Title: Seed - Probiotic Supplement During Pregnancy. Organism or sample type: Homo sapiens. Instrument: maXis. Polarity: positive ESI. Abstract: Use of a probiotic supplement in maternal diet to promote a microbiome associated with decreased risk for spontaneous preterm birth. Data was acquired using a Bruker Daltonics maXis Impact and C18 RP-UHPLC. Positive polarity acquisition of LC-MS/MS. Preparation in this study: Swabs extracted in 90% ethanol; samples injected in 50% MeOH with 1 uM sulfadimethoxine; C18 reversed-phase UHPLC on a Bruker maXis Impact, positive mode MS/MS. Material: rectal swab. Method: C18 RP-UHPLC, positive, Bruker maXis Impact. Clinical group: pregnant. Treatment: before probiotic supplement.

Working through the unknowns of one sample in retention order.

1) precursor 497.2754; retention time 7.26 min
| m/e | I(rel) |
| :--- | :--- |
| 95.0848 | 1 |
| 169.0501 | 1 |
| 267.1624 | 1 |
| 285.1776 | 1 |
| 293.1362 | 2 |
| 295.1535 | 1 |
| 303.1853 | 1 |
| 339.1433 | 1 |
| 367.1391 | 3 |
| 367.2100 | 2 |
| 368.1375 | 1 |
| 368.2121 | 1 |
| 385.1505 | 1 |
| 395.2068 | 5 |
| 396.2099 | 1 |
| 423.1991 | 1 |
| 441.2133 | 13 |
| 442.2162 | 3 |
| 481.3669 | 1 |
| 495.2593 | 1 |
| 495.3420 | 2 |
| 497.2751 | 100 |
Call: Composition C24H42NaO9+; not identified further. This ion alone may not settle the call.

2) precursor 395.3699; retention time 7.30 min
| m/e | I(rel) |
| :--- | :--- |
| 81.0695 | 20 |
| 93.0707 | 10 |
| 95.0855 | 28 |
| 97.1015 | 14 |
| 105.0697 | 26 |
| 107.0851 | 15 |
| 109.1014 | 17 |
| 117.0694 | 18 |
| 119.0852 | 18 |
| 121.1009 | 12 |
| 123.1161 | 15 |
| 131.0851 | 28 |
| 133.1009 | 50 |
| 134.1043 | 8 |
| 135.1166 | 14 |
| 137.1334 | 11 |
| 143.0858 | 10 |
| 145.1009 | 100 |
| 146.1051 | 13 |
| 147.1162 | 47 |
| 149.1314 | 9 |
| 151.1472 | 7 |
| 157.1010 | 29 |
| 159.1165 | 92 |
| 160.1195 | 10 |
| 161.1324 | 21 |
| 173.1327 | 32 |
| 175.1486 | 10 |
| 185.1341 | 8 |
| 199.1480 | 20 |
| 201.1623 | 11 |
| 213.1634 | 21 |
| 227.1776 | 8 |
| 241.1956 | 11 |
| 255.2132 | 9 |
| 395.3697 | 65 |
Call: Ion formula probably C29H47+. Likely class: Steroids and steroid derivatives.
Ranked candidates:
- Ikshusterol, CCC(CCC(C)C1CCC2C3C(O)C=C4CC(O)CCC4(C)C3CCC12C)C(C)C as [M+H-2H2O]+, p=0.19
- Stigmast-4-ene-3,6-diol, CCC(CCC(C)C1CCC2C3CC(O)C4=CC(O)CCC4(C)C3CCC12C)C(C)C as [M+H-2H2O]+, p=0.04
- CCC(CCC(C)C1CCC2C3C=CC4=CC=CCC4(C)C3CCC12C)C(C)C as [M+H]+, p=0.04
- something else, p=0.73
Peaks:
- 241.1956 C18H25+
- 227.1776 C17H23+
- 213.1634 C16H21+
- 201.1623 C15H21+
- 199.1480 C15H19+
- 175.1486 C13H19+
- 173.1327 C13H17+
- 161.1324 C12H17+
- 159.1165 C12H15+
- 157.1010 C12H13+
- 151.1472 C11H19+
- 149.1314 C11H17+
- 147.1162 C11H15+
- 145.1009 C11H13+
- 143.0858 C11H11+
- 137.1334 C10H17+
- 135.1166 C10H15+
- 133.1009 C10H13+
- 131.0851 C10H11+
- 123.1161 C9H15+
- 121.1009 C9H13+
- 119.0852 C9H11+
- 117.0694 C9H9+
- 109.1014 C8H13+
- 107.0851 C8H11+
- 105.0697 C8H9+
- 97.1015 C7H13+
- 95.0855 C7H11+
- 93.0707 C7H9+
- 81.0695 C6H9+

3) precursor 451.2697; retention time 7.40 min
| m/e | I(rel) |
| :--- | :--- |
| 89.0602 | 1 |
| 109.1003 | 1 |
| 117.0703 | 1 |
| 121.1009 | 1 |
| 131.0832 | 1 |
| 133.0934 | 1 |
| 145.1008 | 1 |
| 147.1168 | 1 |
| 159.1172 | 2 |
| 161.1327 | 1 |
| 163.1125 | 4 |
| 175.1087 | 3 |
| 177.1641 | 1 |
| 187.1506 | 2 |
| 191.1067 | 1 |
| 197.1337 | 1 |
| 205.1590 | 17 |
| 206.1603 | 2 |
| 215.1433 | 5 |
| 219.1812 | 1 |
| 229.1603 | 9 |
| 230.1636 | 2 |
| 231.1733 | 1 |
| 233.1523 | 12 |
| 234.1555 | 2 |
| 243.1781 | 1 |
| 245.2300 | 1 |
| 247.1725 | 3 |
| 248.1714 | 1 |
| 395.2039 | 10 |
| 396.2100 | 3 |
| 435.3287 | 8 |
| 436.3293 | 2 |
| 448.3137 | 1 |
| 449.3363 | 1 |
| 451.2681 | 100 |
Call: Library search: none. Formula: undetermined. Neutral losses: C4H8 to 395.2039. Low-mass fragments fit 89.0602 C4H9O2+.

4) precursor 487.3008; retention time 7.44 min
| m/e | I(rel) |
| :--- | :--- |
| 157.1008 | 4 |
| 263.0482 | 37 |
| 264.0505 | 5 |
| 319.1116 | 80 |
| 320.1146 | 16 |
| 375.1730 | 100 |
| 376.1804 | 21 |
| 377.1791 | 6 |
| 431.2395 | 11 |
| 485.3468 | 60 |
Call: Tentatively CC(C)(C)c1cc2c(c(C(C)(C)C)c1)OP(=O)(O)Oc1c(cc(C(C)(C)C)cc1C(C)(C)C)C2 (C29H43O4P, [M+H]+).

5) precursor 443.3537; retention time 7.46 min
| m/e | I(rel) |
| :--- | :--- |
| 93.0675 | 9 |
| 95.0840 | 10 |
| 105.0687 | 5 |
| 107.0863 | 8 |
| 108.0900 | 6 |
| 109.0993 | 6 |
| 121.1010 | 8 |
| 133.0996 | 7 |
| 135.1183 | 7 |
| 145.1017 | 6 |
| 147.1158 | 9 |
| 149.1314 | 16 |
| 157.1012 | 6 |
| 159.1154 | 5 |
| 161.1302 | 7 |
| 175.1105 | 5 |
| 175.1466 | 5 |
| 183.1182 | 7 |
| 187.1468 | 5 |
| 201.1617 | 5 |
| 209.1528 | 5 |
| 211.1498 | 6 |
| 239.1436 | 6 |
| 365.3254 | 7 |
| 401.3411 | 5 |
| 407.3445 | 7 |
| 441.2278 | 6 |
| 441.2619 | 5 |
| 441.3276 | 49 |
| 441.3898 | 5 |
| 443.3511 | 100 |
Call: Ion formula probably C29H47O3+.
Ranked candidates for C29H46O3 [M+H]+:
- CC(=O)OCC(C)C(=O)CCC(C)C1CCC2C3CC=C4CCCCC4(C)C3CCC12C, p=0.08
- CC(=O)OC1CCC2(C)C(=CCC3C2CCC2(C)C(C(C)CCC(=O)C(C)C)CCC32)C1, p=0.07
- CCOC(=O)C(C)=CCCC(C)C1CCC2C3CC=C4CC(O)CCC4(C)C3CCC12C, p=0.04
- something else, p=0.81
Peaks:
- 443.3511 precursor
- 401.3411 C27H45O2+ (C2H2O lost)
- 239.1436 C17H19O+
- 209.1528 C13H21O2+
- 201.1617 C15H21+
- 187.1468 C14H19+
- 175.1466 C13H19+
- 175.1105 C12H15O+
- 161.1302 C12H17+
- 159.1154 C12H15+
- 157.1012 C12H13+
- 149.1314 C11H17+
- 147.1158 C11H15+
- 145.1017 C11H13+
- 133.0996 C10H13+
- 121.1010 C9H13+
- 109.0993 C8H13+
- 107.0863 C8H11+
- 105.0687 C8H9+
- 95.0840 C7H11+
- 93.0675 C7H9+

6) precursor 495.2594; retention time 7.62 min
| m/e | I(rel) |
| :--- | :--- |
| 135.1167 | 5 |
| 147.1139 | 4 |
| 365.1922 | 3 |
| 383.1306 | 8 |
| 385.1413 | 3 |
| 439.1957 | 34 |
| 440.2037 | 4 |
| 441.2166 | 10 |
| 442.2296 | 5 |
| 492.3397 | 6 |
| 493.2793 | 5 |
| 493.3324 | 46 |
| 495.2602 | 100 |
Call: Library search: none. Formula: undetermined. Neutral losses: C4H8 to 439.1957. Low-mass fragments fit 135.1167 C10H15+.

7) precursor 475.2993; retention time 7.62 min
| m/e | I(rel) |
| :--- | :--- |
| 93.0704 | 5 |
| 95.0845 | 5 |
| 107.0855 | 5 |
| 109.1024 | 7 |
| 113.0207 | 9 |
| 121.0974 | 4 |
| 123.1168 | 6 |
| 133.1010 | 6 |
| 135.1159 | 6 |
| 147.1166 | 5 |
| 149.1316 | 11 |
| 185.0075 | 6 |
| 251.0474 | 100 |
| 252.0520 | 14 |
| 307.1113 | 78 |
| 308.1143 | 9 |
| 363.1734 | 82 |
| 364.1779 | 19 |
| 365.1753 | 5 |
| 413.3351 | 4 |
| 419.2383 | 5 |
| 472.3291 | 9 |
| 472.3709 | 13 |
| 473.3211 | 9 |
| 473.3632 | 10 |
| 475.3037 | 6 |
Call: Ion formula probably C28H44O4P+.

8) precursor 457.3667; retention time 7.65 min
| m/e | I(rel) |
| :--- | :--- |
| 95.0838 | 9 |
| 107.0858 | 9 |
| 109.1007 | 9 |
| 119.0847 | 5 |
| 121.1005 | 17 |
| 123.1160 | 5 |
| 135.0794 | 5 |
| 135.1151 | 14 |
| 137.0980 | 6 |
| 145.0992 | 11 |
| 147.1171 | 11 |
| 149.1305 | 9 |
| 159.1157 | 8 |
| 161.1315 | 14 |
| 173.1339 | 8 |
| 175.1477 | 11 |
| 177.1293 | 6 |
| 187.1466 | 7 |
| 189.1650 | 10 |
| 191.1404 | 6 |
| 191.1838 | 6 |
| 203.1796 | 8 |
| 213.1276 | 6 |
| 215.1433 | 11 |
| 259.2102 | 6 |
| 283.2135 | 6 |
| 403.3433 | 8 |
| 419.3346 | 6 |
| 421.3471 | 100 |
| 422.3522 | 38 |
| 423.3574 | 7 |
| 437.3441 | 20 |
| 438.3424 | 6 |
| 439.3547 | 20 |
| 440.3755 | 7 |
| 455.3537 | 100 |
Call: Ion formula probably C30H49O3+. A better scan would help confirm this.
Peaks:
- 439.3547 C30H47O2+ (H2O lost)
- 421.3471 C30H45O+ (2 H2O lost)
- 215.1433 C15H19O+
- 213.1276 C15H17O+
- 203.1796 C15H23+
- 191.1404 C13H19O+
- 187.1466 C14H19+
- 175.1477 C13H19+
- 161.1315 C12H17+
- 159.1157 C12H15+
- 149.1305 C11H17+
- 147.1171 C11H15+
- 145.0992 C11H13+
- 135.1151 C10H15+
- 135.0794 C9H11O+
- 123.1160 C9H15+
- 121.1005 C9H13+
- 119.0847 C9H11+
- 109.1007 C8H13+
- 107.0858 C8H11+
- 95.0838 C7H11+

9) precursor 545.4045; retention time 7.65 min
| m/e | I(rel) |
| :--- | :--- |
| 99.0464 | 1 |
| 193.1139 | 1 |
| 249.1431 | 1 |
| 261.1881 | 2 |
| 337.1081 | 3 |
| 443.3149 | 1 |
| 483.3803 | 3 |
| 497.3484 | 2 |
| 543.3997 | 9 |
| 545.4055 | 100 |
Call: Composition C28H58NaO8+; not identified further. This ion alone may not settle the call.

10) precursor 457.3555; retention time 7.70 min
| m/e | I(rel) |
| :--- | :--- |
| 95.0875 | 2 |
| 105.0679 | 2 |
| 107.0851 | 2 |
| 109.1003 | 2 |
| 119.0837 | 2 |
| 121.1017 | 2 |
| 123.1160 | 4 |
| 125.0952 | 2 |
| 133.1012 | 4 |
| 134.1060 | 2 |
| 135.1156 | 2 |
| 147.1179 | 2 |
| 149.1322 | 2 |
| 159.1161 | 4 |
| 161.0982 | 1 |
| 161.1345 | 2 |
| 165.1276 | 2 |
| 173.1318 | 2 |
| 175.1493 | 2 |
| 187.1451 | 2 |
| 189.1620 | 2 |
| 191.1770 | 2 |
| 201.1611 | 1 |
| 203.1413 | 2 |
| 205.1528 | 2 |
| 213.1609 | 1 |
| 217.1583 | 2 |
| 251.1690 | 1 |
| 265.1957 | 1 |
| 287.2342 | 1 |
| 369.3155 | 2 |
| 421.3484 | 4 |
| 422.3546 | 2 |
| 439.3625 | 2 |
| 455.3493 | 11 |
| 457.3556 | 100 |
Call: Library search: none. Formula: undetermined. Low-mass fragments fit 149.1322 C11H17+, 121.1017 C9H13+.

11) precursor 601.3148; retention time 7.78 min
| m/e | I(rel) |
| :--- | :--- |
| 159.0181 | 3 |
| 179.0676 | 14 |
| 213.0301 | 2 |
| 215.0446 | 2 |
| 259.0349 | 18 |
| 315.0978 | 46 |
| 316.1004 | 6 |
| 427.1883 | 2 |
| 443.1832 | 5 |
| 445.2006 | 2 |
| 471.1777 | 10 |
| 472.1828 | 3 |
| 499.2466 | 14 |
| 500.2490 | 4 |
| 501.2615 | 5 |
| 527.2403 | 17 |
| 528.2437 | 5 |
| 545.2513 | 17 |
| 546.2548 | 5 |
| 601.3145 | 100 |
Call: Likely formula C28H51O10P ([M+Na]+, ion C28H51NaO10P+). A better scan would help confirm this.
Peaks:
- 601.3145 precursor
- 545.2513 C24H43NaO10P+ (C4H8 lost)
- 527.2403 C24H41NaO9P+ (C4H10O lost)
- 471.1777 C20H33NaO9P+

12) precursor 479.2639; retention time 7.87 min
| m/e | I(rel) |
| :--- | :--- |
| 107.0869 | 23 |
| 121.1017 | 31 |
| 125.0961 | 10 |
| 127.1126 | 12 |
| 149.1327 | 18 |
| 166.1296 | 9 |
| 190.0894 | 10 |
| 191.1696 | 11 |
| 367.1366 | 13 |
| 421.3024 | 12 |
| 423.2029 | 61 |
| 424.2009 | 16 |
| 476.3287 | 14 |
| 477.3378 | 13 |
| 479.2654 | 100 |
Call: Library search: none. Formula: undetermined. Low-mass fragments fit 149.1327 C11H17+, 127.1126 C8H15O+, 121.1017 C9H13+.

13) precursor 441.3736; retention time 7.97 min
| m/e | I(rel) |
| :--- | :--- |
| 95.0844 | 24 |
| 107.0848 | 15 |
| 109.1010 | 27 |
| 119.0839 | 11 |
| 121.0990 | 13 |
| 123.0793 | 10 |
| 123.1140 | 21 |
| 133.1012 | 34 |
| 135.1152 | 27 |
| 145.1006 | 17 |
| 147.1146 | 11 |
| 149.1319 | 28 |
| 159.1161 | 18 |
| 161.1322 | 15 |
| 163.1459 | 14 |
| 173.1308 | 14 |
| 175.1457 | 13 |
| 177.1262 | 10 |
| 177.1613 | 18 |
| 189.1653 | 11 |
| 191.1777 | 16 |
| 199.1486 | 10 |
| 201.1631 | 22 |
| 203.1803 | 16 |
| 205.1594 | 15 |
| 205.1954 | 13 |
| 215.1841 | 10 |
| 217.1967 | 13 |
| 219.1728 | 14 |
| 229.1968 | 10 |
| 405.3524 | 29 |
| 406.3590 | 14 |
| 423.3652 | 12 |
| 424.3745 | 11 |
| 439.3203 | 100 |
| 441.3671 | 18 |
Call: Composition C30H49O2+; not identified further. A better scan would help confirm this.
Peaks:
- 441.3671 precursor
- 405.3524 C30H45+ (2 H2O lost)
- 219.1728 C15H23O+
- 205.1954 C15H25+
- 205.1594 C14H21O+
- 203.1803 C15H23+
- 201.1631 C15H21+
- 199.1486 C15H19+
- 191.1777 C14H23+
- 177.1613 C13H21+
- 177.1262 C12H17O+
- 175.1457 C13H19+
- 173.1308 C13H17+
- 163.1459 C12H19+
- 161.1322 C12H17+
- 159.1161 C12H15+
- 149.1319 C11H17+
- 147.1146 C11H15+
- 145.1006 C11H13+
- 135.1152 C10H15+
- 133.1012 C10H13+
- 123.0793 C8H11O+
- 121.0990 C9H13+
- 119.0839 C9H11+
- 109.1010 C8H13+
- 107.0848 C8H11+
- 95.0844 C7H11+

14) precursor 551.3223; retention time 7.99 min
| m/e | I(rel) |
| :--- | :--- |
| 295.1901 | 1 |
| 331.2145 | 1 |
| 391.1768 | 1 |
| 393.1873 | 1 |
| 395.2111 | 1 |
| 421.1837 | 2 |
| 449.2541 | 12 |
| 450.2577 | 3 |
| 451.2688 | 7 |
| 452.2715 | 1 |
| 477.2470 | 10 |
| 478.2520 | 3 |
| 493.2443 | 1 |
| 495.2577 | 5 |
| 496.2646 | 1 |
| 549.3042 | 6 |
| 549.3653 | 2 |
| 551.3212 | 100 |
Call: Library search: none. Tentative formulas, best first: C30H47O9+ (score 0.31, explains 89%). Neutral losses: C4H8 to 495.2577.

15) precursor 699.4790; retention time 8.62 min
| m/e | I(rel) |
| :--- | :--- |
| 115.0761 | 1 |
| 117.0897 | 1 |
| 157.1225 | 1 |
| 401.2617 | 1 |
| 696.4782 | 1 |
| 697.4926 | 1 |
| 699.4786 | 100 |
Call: Ion formula probably C40H68NaO8+. A better scan would help confirm this.
Peaks:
- 699.4786 precursor
- 157.1225 C9H17O2+
- 117.0897 C6H13O2+
- 115.0761 C6H11O2+

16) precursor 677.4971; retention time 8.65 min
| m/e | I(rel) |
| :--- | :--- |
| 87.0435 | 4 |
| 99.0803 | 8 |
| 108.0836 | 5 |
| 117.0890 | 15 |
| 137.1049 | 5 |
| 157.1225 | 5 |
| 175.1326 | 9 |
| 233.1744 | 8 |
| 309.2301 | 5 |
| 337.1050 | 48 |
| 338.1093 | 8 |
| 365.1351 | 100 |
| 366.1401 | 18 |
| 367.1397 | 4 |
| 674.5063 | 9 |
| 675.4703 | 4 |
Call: Ion formula probably C40H69O8+. This ion alone may not settle the call.
